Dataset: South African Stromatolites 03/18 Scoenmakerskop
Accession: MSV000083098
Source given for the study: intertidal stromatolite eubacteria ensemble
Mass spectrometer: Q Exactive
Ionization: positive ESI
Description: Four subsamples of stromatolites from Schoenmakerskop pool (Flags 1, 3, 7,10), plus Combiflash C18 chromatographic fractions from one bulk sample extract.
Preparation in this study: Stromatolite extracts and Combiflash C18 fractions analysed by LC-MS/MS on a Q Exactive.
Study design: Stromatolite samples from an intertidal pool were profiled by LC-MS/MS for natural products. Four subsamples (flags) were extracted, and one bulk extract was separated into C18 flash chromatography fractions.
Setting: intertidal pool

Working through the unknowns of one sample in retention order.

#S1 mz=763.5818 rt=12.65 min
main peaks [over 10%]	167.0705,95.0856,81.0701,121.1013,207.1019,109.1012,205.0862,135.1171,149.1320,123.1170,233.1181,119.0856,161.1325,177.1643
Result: Low-mass fragments fit 161.1325 C12H17+, 149.1320 C11H17+, 135.1171 C10H15+, 123.1170 C9H15+, 121.1013 C9H13+, 119.0856 C9H11+, 109.1012 C8H13+, 95.0856 C7H11+, 81.0701 C6H9+. No formula scored well. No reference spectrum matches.

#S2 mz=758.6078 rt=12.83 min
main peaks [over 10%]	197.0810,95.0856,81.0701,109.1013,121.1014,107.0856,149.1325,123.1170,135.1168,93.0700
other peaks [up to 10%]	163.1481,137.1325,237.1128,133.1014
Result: Candidate ion formulas, none certain: C43H85NO7P+, score 0.64; C50H80NO4+, score 0.36. The first would be C43H84NO7P as [M+H]+. Assuming C43H85NO7P+: assigned ions: 237.1128 C13H17O4+, 197.0810 C10H13O4+, 163.1481 C12H19+, 149.1325 C11H17+, 137.1325 C10H17+, 135.1168 C10H15+, 133.1014 C10H13+, 123.1170 C9H15+, 121.1014 C9H13+, 109.1013 C8H13+, 107.0856 C8H11+, 95.0856 C7H11+, 93.0700 C7H9+, 81.0701 C6H9+. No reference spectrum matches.

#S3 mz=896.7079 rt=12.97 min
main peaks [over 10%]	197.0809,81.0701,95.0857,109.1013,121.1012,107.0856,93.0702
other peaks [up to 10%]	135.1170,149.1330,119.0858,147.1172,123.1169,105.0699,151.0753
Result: Low-mass fragments fit 149.1330 C11H17+, 147.1172 C11H15+, 135.1170 C10H15+, 123.1169 C9H15+, 121.1012 C9H13+, 119.0858 C9H11+, 109.1013 C8H13+, 107.0856 C8H11+, 105.0699 C8H9+, 95.0857 C7H11+, 93.0702 C7H9+, 81.0701 C6H9+. No formula scored well. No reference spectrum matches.

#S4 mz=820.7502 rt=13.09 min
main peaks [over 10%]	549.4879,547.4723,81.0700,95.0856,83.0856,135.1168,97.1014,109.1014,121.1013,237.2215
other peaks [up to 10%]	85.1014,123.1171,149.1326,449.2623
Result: Low-mass fragments fit 149.1326 C11H17+, 135.1168 C10H15+, 123.1171 C9H15+, 121.1013 C9H13+, 109.1014 C8H13+, 97.1014 C7H13+, 95.0856 C7H11+, 85.1014 C6H13+, 83.0856 C6H11+, 81.0700 C6H9+. No formula scored well. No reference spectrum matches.

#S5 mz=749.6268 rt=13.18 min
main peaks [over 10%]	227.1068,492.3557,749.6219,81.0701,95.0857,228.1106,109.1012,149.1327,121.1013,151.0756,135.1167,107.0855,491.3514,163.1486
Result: Tentative composition C53H81O2+. A better scan would help confirm this.
Peak formulas, by exact mass: 81.0701 C6H9+ | 95.0857 C7H11+ | 107.0855 C8H11+ | 109.1012 C8H13+ | 121.1013 C9H13+ | 135.1167 C10H15+ | 149.1327 C11H17+ | 151.0756 C9H11O2+ | 163.1486 C12H19+ | 227.1068 C15H15O2+ | 749.6219 precursor
Structure candidates for C53H80O2 [M+H]+, most likely first: Plastoquinone, CC(C)=CCCC(C)=CCCC(C)=CCCC(C)=CCCC(C)=CCCC(C)=CCCC(C)=CCCC(C)=CCCC(C)=CCC1=CC(=O)C(C)=C(C)C1=O, p=0.15 | CC(C)=CCCC(C)=CCCC(C)=CCCC(C)=CCCC(C)=CCCC=C(C)CCC(C)=CCCC(C)=CCCC(C)=CCC1=CC(=O)C(C)=C(C)C1=O, p=0.03 | not listed, p=0.82

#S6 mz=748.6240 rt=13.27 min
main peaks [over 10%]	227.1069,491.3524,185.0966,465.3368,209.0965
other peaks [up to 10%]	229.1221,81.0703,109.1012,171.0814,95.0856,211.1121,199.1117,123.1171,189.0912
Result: Candidate ion formulas, none certain: C49H82NO4+, score 0.74. Assuming C49H82NO4+: peaks explained: 491.3524 C33H47O3+, 465.3368 C31H45O3+, 229.1221 C15H17O2+, 227.1069 C15H15O2+, 209.0965 C15H13O+, 185.0966 C13H13O+, 171.0814 C12H11O+, 109.1012 C8H13+, 95.0856 C7H11+, 81.0703 C6H9+. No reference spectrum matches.

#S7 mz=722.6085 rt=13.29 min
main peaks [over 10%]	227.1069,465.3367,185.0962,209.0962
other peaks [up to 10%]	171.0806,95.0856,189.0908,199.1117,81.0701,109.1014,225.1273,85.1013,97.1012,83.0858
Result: Candidate ion formulas, none certain: C47H80NO4+, score 0.87. The first would be C47H76O4 as [M+NH4]+. Assuming C47H80NO4+: peaks explained: 465.3367 C31H45O3+, 227.1069 C15H15O2+, 209.0962 C15H13O+, 185.0962 C13H13O+, 171.0806 C12H11O+. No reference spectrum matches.

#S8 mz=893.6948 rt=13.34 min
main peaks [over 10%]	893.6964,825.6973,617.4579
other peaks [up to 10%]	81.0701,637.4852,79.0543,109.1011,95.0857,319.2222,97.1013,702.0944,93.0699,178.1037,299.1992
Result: Low-mass fragments fit 109.1011 C8H13+, 97.1013 C7H13+, 95.0857 C7H11+, 93.0699 C7H9+, 81.0701 C6H9+, 79.0543 C6H7+. No formula scored well. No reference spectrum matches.

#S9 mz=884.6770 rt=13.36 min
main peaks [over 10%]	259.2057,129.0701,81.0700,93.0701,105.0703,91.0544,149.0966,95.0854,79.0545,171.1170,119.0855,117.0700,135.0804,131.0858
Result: C57H90NO6+; most likely C57H86O6 as [M+NH4]+. No structure assigned. Likely class: Glycerolipids.
Peak formulas, by exact mass: 79.0545 C6H7+ | 81.0700 C6H9+ | 91.0544 C7H7+ | 93.0701 C7H9+ | 95.0854 C7H11+ | 105.0703 C8H9+ | 117.0700 C9H9+ | 119.0855 C9H11+ | 129.0701 C10H9+ | 131.0858 C10H11+ | 135.0804 C9H11O+ | 149.0966 C10H13O+ | 171.1170 C13H15+ | 259.2057 C18H27O+

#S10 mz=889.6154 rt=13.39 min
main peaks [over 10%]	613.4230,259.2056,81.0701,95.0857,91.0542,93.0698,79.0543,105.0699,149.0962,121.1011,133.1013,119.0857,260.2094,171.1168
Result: Low-mass fragments fit 171.1168 C13H15+, 149.0962 C10H13O+, 133.1013 C10H13+, 121.1011 C9H13+, 119.0857 C9H11+, 105.0699 C8H9+, 95.0857 C7H11+, 93.0698 C7H9+, 91.0542 C7H7+, 81.0701 C6H9+, 79.0543 C6H7+. No formula scored well. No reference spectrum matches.

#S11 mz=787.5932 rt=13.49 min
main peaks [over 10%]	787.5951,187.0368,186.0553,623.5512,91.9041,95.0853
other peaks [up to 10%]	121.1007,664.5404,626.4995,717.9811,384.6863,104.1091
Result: Low-mass fragments fit 121.1007 C9H13+, 95.0853 C7H11+. No formula scored well. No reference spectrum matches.

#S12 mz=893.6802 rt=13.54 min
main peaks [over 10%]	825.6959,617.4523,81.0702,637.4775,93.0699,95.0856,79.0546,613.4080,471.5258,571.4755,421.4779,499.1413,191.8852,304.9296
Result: Low-mass fragments fit 95.0856 C7H11+, 93.0699 C7H9+, 81.0702 C6H9+, 79.0546 C6H7+. No formula scored well. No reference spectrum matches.

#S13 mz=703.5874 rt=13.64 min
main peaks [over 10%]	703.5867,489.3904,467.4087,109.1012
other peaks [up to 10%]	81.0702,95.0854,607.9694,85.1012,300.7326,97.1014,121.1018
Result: C42H80NaO6+; most likely C42H80O6 as [M+Na]+. No structure assigned. Likely class: Glycerolipids.
Peak formulas, by exact mass: 81.0702 C6H9+ | 85.1012 C6H13+ | 95.0854 C7H11+ | 97.1014 C7H13+ | 109.1012 C8H13+ | 121.1018 C9H13+ | 489.3904 C29H54NaO4+ | 703.5867 precursor
